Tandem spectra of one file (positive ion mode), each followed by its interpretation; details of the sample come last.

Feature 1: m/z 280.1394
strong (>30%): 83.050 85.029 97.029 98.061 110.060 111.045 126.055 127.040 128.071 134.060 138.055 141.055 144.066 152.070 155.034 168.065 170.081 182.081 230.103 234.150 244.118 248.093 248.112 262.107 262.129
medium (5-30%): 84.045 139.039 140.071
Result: Neutral losses: H2O to 262.129. Fragment formulas: 262.129 C11H20NO6+, 144.066 C6H10NO3+, 97.029 C5H5O2+. Tentative composition C11H22NO7+. Retention time: 46 s.

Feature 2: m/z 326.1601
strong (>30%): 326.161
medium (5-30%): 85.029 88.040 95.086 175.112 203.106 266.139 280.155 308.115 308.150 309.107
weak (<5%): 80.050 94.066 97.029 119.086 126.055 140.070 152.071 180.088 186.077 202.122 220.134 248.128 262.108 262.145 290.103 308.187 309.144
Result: Neutral losses: H2O to 308.150, CH2O2 to 280.155, C2H4O2 to 266.139, CH2O2 + H2O to 262.145. Tentative composition C16H24NO6+. A better scan would help confirm this. Retention time: 41 s.

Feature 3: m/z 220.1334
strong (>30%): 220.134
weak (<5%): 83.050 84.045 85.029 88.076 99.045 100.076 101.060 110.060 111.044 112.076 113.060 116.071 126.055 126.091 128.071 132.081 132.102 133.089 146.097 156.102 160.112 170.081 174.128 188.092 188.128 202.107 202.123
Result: Neutral losses: H2O to 202.123, CH2O2 to 174.128, C2H4O2 to 160.112. Main product ions: 128.071 C6H10NO2+, 111.044 C6H7O2+, 83.050 C5H7O+. Likely formula C13H17NO2 ([M+H]+, ion C13H18NO2+). Retention time: 37 s.

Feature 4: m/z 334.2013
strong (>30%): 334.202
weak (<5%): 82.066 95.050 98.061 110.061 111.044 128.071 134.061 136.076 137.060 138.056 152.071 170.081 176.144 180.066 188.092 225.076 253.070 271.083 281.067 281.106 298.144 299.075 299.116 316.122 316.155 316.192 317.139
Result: Neutral losses: H2O to 316.192. Main product ions: 316.192 C19H26NO3+, 176.144 C12H18N+. Tentative composition C19H28NO4+. Retention time: 43 s.

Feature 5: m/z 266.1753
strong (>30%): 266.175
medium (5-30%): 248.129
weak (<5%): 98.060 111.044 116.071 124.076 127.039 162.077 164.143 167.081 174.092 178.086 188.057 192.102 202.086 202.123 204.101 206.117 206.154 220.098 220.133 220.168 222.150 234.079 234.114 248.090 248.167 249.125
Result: Main product ions: 206.117 C12H16NO2+, 202.123 C13H16NO+, 192.102 C11H14NO2+, 164.143 C11H18N+. Tentative composition C15H24NO3+. Retention time: 39 s.

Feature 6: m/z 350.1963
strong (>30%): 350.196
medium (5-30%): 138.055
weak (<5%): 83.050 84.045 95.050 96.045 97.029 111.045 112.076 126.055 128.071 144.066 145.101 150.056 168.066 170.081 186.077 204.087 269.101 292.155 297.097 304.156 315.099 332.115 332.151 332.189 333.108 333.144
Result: Neutral losses: C2H6O to 304.156. Tentative composition C19H28NO5+. A better scan would help confirm this. Retention time: 42 s.
Candidates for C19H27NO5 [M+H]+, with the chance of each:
- COc1cc2c(cc1OC)C1CC(O)C(CC(C)C(=O)O)CN1CC2: 0.12
- something else: 0.88

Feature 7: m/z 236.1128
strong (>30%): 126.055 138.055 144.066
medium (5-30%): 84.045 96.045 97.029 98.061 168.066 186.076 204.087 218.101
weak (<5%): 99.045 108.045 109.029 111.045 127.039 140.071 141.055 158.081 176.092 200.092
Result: Neutral losses: CH4O to 204.087. Fragments: 186.076 C8H12NO4+, 168.066 C8H10NO3+, 144.066 C6H10NO3+, 138.055 C7H8NO2+, 126.055 C6H8NO2+, 84.045 C4H6NO+. Likely Methyl 2-acetamido-2-deoxy-glucopyranoside, COC1OC(CO)C(O)C(O)C1NC(C)=O or a close isomer (C9H17NO6, [M+H]+). Retention time: 51 s.
Candidates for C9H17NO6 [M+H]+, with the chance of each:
- Methyl 2-acetamido-2-deoxy-glucopyranoside, COC1OC(CO)C(O)C(O)C1NC(C)=O: 0.29
- COC1OC(CO)C(O)C(NC(C)=O)C1O: 0.04
- COC1OC(C(O)CO)C(O)C1NC(C)=O: 0.03
- something else: 0.64

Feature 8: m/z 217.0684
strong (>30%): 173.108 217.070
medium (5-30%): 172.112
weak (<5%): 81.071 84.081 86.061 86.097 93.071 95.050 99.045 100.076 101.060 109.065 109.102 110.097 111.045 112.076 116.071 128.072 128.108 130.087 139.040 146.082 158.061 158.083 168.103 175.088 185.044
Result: Tentative composition C7H14NaO6+. A better scan would help confirm this. Retention time: 38 s.

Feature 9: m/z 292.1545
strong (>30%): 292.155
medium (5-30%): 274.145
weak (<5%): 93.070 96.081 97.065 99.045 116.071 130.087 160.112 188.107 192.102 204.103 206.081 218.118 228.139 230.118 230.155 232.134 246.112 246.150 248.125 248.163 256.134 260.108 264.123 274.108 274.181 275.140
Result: Neutral losses: H2O to 274.145, CH2O2 to 246.150, C2H4O2 to 232.134, CH2O2 + H2O to 228.139. Peaks explained: 274.145 C16H20NO3+, 130.087 C6H12NO2+. Likely formula C16H21NO4 ([M+H]+, ion C16H22NO4+). Retention time: 39 s.

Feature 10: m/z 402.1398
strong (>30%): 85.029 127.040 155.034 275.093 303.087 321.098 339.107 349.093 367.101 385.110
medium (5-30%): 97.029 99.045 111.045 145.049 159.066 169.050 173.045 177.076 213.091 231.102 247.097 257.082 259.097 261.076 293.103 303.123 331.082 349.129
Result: Fragments: 349.093 C17H17O8+, 155.034 C7H7O4+. Likely formula C17H20O10 ([M+NH4]+, ion C17H24NO10+). Retention time: 43 s.

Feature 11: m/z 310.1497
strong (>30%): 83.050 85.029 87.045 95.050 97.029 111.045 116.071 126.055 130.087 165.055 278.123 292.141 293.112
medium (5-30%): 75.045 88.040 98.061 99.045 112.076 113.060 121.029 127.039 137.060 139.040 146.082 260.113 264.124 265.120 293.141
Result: Neutral losses: H2O to 292.141, C6H12O6 to 130.087. Main product ions: 292.141 C12H22NO7+, 130.087 C6H12NO2+. Likely formula C12H23NO8 ([M+H]+, ion C12H24NO8+). Retention time: 45 s.

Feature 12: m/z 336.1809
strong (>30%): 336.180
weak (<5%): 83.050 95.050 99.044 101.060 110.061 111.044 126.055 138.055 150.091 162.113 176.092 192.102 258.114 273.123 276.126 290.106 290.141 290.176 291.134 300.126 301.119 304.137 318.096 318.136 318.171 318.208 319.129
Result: Neutral losses: H2O to 318.171, CH2O2 to 290.176, C2H6O to 290.141. Tentative composition C18H26NO5+. A better scan would help confirm this. Retention time: 40 s.

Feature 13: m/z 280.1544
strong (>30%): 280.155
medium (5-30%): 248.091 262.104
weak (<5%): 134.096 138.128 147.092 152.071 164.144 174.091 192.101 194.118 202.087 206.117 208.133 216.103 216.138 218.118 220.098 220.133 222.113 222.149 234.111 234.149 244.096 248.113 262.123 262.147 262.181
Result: Neutral losses: CH2O2 to 234.149, C2H4O2 to 220.133, C6H10O4 to 134.096. Tentative composition C15H22NO4+. A better scan would help confirm this. Retention time: 38 s.

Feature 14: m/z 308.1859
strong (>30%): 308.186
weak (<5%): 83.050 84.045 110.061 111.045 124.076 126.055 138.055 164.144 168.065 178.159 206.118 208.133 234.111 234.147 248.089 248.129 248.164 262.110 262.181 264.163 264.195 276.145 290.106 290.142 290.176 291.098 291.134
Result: Neutral losses: H2O to 290.176, CH2O2 to 262.181, C2H4O2 to 248.164. Likely formula C17H25NO4 ([M+H]+, ion C17H26NO4+). A better scan would help confirm this. Retention time: 39 s.

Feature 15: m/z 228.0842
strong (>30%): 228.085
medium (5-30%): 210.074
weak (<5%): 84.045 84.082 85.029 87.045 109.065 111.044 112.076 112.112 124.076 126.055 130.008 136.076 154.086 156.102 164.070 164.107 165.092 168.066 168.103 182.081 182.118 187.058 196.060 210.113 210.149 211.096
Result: Neutral losses: H2O to 210.074. Assigned ions: 210.074 C8H13NNaO4+, 168.066 C8H10NO3+. Likely formula C8H15NO5 ([M+Na]+, ion C8H15NNaO5+). Retention time: 45 s.

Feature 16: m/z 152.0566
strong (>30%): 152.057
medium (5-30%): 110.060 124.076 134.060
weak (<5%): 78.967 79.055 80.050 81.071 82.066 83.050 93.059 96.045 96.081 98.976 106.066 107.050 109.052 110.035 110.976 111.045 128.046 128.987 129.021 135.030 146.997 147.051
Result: Assigned ions: 135.030 C5H3N4O+, 110.035 C4H4N3O+, 109.052 C4H5N4+. Composition C5H6N5O+; not identified further. Retention time: 52 s.

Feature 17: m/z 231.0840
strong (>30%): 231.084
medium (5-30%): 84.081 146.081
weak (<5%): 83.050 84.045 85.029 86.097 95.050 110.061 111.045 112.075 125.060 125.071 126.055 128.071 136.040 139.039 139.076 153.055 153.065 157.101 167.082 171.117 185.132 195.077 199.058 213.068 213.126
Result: Neutral losses: CH4O to 199.058. Small ions: 171.117 C13H15+, 167.082 C8H11N2O2+, 126.055 C6H8NO2+, 110.061 C6H8NO+, 84.081 C5H10N+. Possible markers: 84.081 (lysine or pipecolate immonium). No formula scored well. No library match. Retention time: 55 s.

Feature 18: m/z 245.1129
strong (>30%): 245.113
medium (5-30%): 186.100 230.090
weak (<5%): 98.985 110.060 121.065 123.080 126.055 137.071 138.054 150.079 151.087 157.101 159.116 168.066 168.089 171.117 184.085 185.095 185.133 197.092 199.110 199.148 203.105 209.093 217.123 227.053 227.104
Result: Neutral losses: 2 H2O to 209.093. Peaks explained: 209.093 C10H13N2O3+, 137.071 C7H9N2O+. Likely Palythine, COC1=C(NCC(=O)O)CC(O)(CO)CC1=N (C10H16N2O5, [M+H]+). Retention time: 50 s.
Candidates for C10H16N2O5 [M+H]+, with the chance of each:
- Palythine, COC1=C(NCC(=O)O)CC(O)(CO)CC1=N: 0.77
- something else: 0.23

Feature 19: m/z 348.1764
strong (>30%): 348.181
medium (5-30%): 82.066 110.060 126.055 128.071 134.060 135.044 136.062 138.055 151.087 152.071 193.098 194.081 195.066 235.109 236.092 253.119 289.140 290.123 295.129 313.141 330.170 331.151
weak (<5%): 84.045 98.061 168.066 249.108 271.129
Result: Neutral losses: NH3 to 331.151, H2O + NH3 to 313.141. Small ions: 152.071 C8H10NO2+, 136.062 C5H6N5+, 128.071 C6H10NO2+, 126.055 C6H8NO2+, 110.060 C6H8NO+. Possible markers: 136.062 (protonated adenine). No formula scored well. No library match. Retention time: 52 s.

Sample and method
Source given for the study: environmental samples
Instrument: Q Exactive
Preparation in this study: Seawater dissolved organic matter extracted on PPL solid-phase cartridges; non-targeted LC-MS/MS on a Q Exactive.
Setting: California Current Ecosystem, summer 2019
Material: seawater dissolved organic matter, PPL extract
Extract: PPL solid-phase extraction
Title: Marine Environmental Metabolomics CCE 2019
